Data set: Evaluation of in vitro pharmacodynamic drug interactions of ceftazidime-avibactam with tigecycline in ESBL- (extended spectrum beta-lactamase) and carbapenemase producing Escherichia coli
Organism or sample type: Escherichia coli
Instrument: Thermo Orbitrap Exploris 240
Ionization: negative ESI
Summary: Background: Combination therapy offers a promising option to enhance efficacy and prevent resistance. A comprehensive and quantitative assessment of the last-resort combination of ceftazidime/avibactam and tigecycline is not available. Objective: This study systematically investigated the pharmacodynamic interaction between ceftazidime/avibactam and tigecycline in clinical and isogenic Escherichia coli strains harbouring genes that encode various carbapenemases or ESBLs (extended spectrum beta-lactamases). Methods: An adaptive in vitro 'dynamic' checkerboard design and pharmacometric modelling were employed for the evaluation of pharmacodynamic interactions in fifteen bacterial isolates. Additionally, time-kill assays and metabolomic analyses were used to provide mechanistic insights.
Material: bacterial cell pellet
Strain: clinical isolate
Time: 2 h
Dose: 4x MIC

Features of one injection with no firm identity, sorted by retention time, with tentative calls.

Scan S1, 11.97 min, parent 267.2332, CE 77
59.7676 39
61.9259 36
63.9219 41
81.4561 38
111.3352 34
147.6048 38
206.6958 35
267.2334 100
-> Ion formula probably C17H31O2-. A better scan would help confirm this. Much of the strong signal is not assigned to this ion.

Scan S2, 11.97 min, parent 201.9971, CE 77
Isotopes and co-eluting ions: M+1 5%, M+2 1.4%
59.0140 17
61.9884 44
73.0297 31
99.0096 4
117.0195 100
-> No confident formula. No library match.

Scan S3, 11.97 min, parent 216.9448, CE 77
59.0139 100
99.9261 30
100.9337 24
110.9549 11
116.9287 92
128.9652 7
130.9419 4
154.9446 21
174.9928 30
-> Likely inorganic or metal-containing ion. Estimated probability 0.80. The spectrum may be mixed.

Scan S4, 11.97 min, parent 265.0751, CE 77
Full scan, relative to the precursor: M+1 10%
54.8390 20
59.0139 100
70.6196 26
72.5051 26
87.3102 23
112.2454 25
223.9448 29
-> Composition C10H17O6S-; not identified further. A better scan would help confirm this. Much of the strong signal is not assigned to this ion.

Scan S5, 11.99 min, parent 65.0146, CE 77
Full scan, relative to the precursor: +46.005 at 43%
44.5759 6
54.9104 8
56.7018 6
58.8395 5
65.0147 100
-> Composition C3HN2-; not identified further. A better scan would help confirm this.

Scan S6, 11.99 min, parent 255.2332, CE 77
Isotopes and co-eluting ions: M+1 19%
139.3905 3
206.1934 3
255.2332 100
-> Ion formula probably C16H31O2-. A better scan would help confirm this.

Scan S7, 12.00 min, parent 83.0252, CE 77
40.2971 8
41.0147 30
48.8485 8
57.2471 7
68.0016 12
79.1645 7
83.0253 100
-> C3H3N2O-; most likely C3H4N2O as [M-H]-. No structure assigned. Estimated probability 0.99.
Possible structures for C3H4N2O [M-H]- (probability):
- N-cyanoacetamide, CC(=O)NC#N (39%)
- something else (61%)
Assigned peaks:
- 68.0016: C2N2O-•
- 83.0253: C3H3N2O- (precursor)

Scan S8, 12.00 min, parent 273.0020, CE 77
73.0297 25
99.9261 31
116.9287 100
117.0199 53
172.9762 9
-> No confident formula. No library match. The spectrum may be mixed.

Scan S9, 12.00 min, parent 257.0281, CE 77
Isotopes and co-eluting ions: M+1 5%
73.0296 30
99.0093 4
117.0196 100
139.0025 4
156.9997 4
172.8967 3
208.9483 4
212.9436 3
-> No confident formula. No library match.

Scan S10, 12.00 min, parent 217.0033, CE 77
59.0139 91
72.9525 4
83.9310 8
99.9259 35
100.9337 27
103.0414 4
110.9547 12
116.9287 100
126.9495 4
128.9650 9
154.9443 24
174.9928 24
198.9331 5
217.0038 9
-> No confident formula. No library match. The spectrum may be mixed.

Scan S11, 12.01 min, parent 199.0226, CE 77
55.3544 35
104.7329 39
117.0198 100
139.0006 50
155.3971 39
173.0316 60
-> Ion formula probably C6H8NaO6-. This ion alone may not settle the call. Much of the strong signal is not assigned to this ion.

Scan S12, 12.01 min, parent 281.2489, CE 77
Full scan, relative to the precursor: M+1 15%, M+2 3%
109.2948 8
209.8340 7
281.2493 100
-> Composition C18H33O2-; not identified further. A better scan would help confirm this.

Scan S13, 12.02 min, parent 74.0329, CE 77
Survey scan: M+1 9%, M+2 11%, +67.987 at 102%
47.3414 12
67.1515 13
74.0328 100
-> Composition C3H5O2-; not identified further. What was isolated is the M+1 isotope of that ion.

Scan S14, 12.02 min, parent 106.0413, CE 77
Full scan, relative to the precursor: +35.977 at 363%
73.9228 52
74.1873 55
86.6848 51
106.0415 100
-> Composition C5H4N3-; not identified further. A better scan would help confirm this. Much of the strong signal is not assigned to this ion.

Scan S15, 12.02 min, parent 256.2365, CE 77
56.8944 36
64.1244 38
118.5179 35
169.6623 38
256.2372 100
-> Ion formula probably C16H31O2-. What was isolated is the M+1 isotope of that ion.

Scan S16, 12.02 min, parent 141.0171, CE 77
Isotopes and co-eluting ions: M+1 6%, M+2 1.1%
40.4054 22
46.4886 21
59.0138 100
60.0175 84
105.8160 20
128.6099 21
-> Ion formula probably C4H6NaO4-. This ion alone may not settle the call. Much of the strong signal is not assigned to this ion.
